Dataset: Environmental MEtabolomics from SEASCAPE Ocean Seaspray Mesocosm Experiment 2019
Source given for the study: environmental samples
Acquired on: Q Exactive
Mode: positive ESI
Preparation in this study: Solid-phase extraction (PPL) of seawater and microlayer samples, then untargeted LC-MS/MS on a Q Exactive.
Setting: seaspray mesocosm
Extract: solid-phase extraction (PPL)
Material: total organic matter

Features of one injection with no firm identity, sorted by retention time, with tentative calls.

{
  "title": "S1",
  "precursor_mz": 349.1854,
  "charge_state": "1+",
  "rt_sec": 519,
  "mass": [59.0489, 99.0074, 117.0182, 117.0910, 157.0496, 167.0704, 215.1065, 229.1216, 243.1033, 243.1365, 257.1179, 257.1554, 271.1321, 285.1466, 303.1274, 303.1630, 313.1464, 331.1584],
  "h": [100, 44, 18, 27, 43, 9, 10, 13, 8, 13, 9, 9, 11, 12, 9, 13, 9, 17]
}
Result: Likely formula C16H28O8 ([M+H]+, ion C16H29O8+).
Peak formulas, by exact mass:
  59.0489 = C3H7O+
  99.0074 = C4H3O3+
  117.0182 = C4H5O4+
  117.0910 = C6H13O2+
  157.0496 = C7H9O4+
  167.0704 = C9H11O3+
  215.1065 = C14H15O2+
  229.1216 = C15H17O2+

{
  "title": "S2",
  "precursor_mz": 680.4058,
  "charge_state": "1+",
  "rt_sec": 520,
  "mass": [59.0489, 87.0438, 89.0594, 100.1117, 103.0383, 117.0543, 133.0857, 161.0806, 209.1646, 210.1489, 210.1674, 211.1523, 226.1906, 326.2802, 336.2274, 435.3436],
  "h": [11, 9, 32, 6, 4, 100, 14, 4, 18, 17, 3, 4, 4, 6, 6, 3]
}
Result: [M+NH4]+ of C29H58O16; a weak lead is COC(=O)COCCOCCOCCOCCOCCOCCOCCOCCOCCOCCOCCOCCOCCO or something close to it.
Possible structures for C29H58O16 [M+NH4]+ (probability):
  35% COC(=O)COCCOCCOCCOCCOCCOCCOCCOCCOCCOCCOCCOCCOCCO
  65% something else
Peak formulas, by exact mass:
  59.0489 = C3H7O+
  87.0438 = C4H7O2+
  89.0594 = C4H9O2+
  103.0383 = C4H7O3+
  117.0543 = C5H9O3+
  133.0857 = C6H13O3+
  161.0806 = C7H13O4+
  210.1489 = C12H20NO2+

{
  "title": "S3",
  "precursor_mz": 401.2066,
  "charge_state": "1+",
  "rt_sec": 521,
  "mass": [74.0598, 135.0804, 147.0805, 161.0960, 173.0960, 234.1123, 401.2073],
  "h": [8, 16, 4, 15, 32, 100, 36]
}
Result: Likely formula C22H28N2O5 ([M+H]+, ion C22H29N2O5+).
Possible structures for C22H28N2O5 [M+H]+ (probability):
  20% CC(Cc1ccc(OCC2CNC(=O)O2)cc1)NCC(O)COc1ccccc1 (in silico)
  80% something else
Peak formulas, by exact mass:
  74.0598 = C3H8NO+
  135.0804 = C9H11O+
  161.0960 = C11H13O+
  173.0960 = C12H13O+
  234.1123 = C13H16NO3+
  401.2073 = C22H29N2O5+ precursor

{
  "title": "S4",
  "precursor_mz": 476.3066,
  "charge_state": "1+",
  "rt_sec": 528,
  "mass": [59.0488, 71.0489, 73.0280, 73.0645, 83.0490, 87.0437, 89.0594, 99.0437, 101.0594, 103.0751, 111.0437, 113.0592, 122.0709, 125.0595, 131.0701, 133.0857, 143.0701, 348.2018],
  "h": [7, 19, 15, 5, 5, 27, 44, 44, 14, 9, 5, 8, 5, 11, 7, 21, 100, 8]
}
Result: Likely formula C20H42O11 ([M+NH4]+, ion C20H46NO11+).
Possible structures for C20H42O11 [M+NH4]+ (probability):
  12% decaethylene glycol, OCCOCCOCCOCCOCCOCCOCCOCCOCCOCCO
  88% something else
Peak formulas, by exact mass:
  59.0488 = C3H7O+
  71.0489 = C4H7O+
  73.0280 = C3H5O2+
  73.0645 = C4H9O+
  83.0490 = C5H7O+
  87.0437 = C4H7O2+
  89.0594 = C4H9O2+
  99.0437 = C5H7O2+
  101.0594 = C5H9O2+
  103.0751 = C5H11O2+
  111.0437 = C6H7O2+
  113.0592 = C6H9O2+
  125.0595 = C7H9O2+
  131.0701 = C6H11O3+
  133.0857 = C6H13O3+
  143.0701 = C7H11O3+

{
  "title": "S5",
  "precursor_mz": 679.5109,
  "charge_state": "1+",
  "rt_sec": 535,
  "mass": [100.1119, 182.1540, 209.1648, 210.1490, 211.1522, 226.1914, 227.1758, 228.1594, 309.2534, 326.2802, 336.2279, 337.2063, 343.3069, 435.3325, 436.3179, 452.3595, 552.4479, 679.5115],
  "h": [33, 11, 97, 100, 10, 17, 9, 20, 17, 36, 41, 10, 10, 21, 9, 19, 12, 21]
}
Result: [M+H]+ of C36H66N6O6; a weak lead is O=C1CCCCC(=O)NCCCCCCNC(=O)CCCCC(=O)NCCCCCCNC(=O)CCCCC(=O)NCCCCCCN1 or something close to it.
Possible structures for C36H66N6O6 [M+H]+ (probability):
  35% O=C1CCCCC(=O)NCCCCCCNC(=O)CCCCC(=O)NCCCCCCNC(=O)CCCCC(=O)NCCCCCCN1
  65% something else
Peak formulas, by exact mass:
  100.1119 = C6H14N+
  182.1540 = C11H20NO+
  209.1648 = C12H21N2O+
  210.1490 = C12H20NO2+
  226.1914 = C12H24N3O+
  227.1758 = C12H23N2O2+
  228.1594 = C12H22NO3+
  309.2534 = C18H33N2O2+
  326.2802 = C18H36N3O2+
  336.2279 = C18H30N3O3+
  343.3069 = C18H39N4O2+
  435.3325 = C24H43N4O3+
  452.3595 = C24H46N5O3+
  552.4479 = C30H58N5O4+
  679.5115 = C36H67N6O6+ precursor

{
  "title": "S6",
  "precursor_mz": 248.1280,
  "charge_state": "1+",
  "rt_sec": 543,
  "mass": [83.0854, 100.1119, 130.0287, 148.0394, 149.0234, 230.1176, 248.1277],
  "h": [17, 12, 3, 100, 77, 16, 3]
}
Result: Likely 2-(cyclohexylcarbamoyl)benzoic acid, O=C(O)c1ccccc1C(=O)NC1CCCCC1 (C14H17NO3, [M+H]+).
Possible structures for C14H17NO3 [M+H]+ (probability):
  76% 2-(cyclohexylcarbamoyl)benzoic acid, O=C(O)c1ccccc1C(=O)NC1CCCCC1
  24% something else
Peak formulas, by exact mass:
  83.0854 = C6H11+ from *C1CCCCC1
  100.1119 = C6H14N+ from *NC1CCCCC1
  148.0394 = C8H6NO2+
  149.0234 = C8H5O3+ from *C(=O)c1ccccc1C(=O)O
  230.1176 = C14H16NO2+ loss of H2O
  248.1277 = C14H18NO3+ precursor

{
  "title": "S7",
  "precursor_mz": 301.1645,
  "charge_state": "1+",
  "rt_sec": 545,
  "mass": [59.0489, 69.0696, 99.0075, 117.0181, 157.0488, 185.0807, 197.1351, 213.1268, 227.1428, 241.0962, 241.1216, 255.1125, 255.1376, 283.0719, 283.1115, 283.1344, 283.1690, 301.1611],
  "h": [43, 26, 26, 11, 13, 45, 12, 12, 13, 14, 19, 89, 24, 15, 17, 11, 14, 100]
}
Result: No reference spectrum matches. No confident formula. Small ions: 117.0181 C4H5O4+, 99.0075 C4H3O3+, 69.0696 C5H9+, 59.0489 C3H7O+.

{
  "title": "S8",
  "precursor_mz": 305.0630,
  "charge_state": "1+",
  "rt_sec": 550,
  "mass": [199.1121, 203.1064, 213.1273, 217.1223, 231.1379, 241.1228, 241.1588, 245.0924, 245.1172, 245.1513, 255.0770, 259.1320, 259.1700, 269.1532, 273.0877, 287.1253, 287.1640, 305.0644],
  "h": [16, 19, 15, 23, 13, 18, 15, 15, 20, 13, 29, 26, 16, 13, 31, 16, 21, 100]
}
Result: Best ion formula, uncertain: C13H14NaO7+. Another ion of the same compound would help confirm this.
